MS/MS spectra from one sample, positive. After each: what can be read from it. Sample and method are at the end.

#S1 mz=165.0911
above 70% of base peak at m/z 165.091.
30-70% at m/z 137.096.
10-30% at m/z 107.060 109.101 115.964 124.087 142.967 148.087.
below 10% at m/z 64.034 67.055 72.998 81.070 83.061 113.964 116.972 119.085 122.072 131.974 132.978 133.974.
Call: [M+H]+ of C10H12O2; best candidate, uncertain: Duroquinone, CC1=C(C)C(=O)C(C)=C(C)C1=O. Observed at 451 s.

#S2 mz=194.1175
above 70% of base peak at m/z 194.118 [C11H16NO2+ precursor].
30-70% at m/z 135.044 [C8H7O2+ loss of C3H9N].
10-30% at m/z 58.066 [C3H8N+].
below 10% at m/z 70.942 71.952 107.049 [C7H7O+ loss of C4H9NO] 111.968 112.967 129.979 130.966 130.988 148.977.
Call: [M]+ of C11H16NO2; best candidate, uncertain: (4-carboxyphenyl)methyl-trimethylazanium, C[N+](C)(C)Cc1ccc(C(=O)O)cc1. Confidence 0.53. Observed at 453 s.
Chance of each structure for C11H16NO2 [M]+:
  (4-carboxyphenyl)methyl-trimethylazanium, C[N+](C)(C)Cc1ccc(C(=O)O)cc1, p=53%
  not listed, p=47%

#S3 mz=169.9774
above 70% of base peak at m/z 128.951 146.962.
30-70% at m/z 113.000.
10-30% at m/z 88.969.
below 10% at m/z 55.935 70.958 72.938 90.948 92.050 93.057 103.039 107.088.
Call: Likely inorganic or metal-containing ion. Confidence 0.80. Observed at 458 s.

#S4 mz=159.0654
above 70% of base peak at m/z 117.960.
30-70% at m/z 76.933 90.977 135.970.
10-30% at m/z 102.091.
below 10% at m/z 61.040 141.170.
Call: Likely inorganic or metal-containing ion. Confidence 0.80. Observed at 460 s.

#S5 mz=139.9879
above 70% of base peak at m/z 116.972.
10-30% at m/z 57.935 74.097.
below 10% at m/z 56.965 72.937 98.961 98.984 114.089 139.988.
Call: Likely inorganic or metal-containing ion. Confidence 0.80. Observed at 460 s.

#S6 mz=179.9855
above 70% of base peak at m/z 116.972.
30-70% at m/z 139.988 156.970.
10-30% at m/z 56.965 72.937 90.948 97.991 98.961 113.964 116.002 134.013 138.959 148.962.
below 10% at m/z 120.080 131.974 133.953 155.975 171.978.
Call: Probably not a sample metabolite as such: iron adduct ion, FeC5H6N3O+. Confidence 0.97. Observed at 461 s.

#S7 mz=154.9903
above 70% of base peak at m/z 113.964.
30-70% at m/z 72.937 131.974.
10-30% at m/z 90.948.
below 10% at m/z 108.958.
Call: Likely inorganic or metal-containing ion. Confidence 0.80. Observed at 466 s.

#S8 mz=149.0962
above 70% of base peak at m/z 149.096 [C10H13O+ precursor].
10-30% at m/z 93.070 [C7H9+ loss of C3H4O] 121.101 [C9H13+ loss of CO].
below 10% at m/z 91.054 [C7H7+ loss of C3H6O] 121.028.
Call: Likely formula C10H12O ([M+H]+, ion C10H13O+). Confidence 0.79. Observed at 467 s.
Chance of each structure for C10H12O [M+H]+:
  5-(1-prop-2-ynoxyethyl)cyclopenta-1,3-diene, C#CCOC(C)C1C=CC=C1, p=12%
  5-(prop-2-ynoxymethyl)cyclohexa-1,3-diene, C#CCOCC1C=CC=CC1, p=7%
  5-methylnona-1,4,6,8-tetraen-3-one, C=CC=CC(C)=CC(=O)C=C, p=5%
  not listed, p=76%

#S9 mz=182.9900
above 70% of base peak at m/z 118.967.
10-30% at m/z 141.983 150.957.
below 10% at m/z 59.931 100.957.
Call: Likely inorganic or metal-containing ion. Confidence 0.80. Observed at 468 s.

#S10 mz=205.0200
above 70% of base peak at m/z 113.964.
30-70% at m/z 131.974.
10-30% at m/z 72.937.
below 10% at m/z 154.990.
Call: Likely inorganic or metal-containing ion. Confidence 0.80. Observed at 468 s.

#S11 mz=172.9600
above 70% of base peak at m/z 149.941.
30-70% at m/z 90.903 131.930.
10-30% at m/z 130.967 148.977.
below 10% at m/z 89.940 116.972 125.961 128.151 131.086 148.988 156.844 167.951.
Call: Likely inorganic or metal-containing ion. Confidence 0.80. Observed at 470 s.

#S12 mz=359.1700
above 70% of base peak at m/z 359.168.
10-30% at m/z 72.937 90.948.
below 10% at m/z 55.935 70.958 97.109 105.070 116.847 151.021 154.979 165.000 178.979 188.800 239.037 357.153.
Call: Probably not a sample metabolite as such: iron adduct ion, FeC17H35O2S+. A better scan would help confirm this. Confidence 0.75. Observed at 470 s.

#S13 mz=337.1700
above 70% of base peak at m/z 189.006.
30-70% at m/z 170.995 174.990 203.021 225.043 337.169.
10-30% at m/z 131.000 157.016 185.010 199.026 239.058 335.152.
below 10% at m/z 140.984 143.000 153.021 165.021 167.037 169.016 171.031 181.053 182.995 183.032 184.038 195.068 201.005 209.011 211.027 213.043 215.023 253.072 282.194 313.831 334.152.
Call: Probably not a sample metabolite as such: nickel adduct ion, NiC15H35O2S+. Confidence 0.66. Observed at 474 s.

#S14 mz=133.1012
above 70% of base peak at m/z 133.101 [C10H13+ precursor].
30-70% at m/z 105.070 [C8H9+ loss of C2H4].
10-30% at m/z 91.054 [C7H7+ loss of C3H6].
below 10% at m/z 64.928 89.002 92.904 98.007 108.963 110.911 115.054 116.972 131.085.
Call: Likely formula C10H14O ([M+H-H2O]+, ion C10H13+). A better scan would help confirm this. Confidence 0.89. Observed at 475 s.
Chance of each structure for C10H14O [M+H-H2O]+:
  4-tert-Butylphenol, CC(C)(C)c1ccc(O)cc1, p=12%
  p-Cymen-8-ol, Cc1ccc(C(C)(C)O)cc1, p=4%
  Cuminyl alcohol, CC(C)c1ccc(CO)cc1, p=3%
  not listed, p=81%

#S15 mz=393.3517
above 70% of base peak at m/z 393.352 [C29H45+ precursor].
10-30% at m/z 81.070 [C6H9+] 95.086 [C7H11+] 107.085 [C8H11+] 109.101 [C8H13+] 119.086 [C9H11+] 121.101 [C9H13+] 123.117 [C9H15+] 133.101 [C10H13+] 135.117 [C10H15+] 149.132 [C11H17+] 159.117 [C12H15+] 161.133 [C12H17+] 163.148 [C12H19+] 177.164 [C13H21+] 187.148 [C14H19+] 189.164 [C14H21+] 201.164 [C15H21+] 203.178 215.180 [C16H23+] 243.211 [C18H27+] 269.226 [C20H29+] 297.258 [C22H33+ loss of C7H12].
below 10% at m/z 67.055 [C5H7+] 69.070 [C5H9+] 97.101 [C7H13+] 137.132 [C10H17+] 145.101 [C11H13+] 147.116 [C11H15+] 173.133 [C13H17+] 175.148 [C13H19+] 191.179 [C14H23+] 217.195 [C16H25+] 229.196 [C17H25+] 255.211 [C19H27+] 283.241.
Call: Ion formula probably C29H45+. Confidence 0.86. Observed at 476 s.

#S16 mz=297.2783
above 70% of base peak at m/z 69.070 [C5H9+] 83.086 [C6H11+] 95.086 [C7H11+] 247.242 [C18H31+ loss of CH6O2].
30-70% at m/z 55.055 [C4H7+] 57.070 [C4H9+] 71.086 [C5H11+] 81.070 [C6H9+] 93.070 [C7H9+] 97.065 [C6H9O+] 97.101 [C7H13+] 107.086 [C8H11+] 109.101 [C8H13+] 121.101 [C9H13+] 135.117 [C10H15+] 149.133 [C11H17+] 265.253 [C18H33O+ loss of CH4O].
10-30% at m/z 67.055 [C5H7+] 85.101 [C6H13+] 111.080 [C7H11O+] 111.117 [C8H15+] 123.116 [C9H15+] 163.149 [C12H19+] 177.164 191.180.
below 10% at m/z 64.915 79.055 [C6H7+] 82.073 115.076 [C6H11O2+] 126.943 137.132 [C10H17+] 139.112 [C9H15O+] 153.127 [C10H17O+] 167.143 [C11H19O+] 181.159 [C12H21O+] 231.060.
Call: A weak lead: FA 18:1 methyl ester, C19H36O2, [M+H]+. Confidence 0.65. Observed at 477 s.

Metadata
Organism: Mus musculus
Acquired on: Q Exactive
Study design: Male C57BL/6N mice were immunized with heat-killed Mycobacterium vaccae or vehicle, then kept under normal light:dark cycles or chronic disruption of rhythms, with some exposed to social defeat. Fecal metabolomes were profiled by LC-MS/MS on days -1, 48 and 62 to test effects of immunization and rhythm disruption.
Treatment: vehicle (borate-buffered saline)
Time: day -1
Method: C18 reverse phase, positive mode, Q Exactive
Material: feces
Strain: C57BL/6N
Social defeat: SHC
Setting: normal light:dark cycle
Latitude and longitude as deposited: 40.10 N, 107.25 W
Data set: ONR Primary - Stool
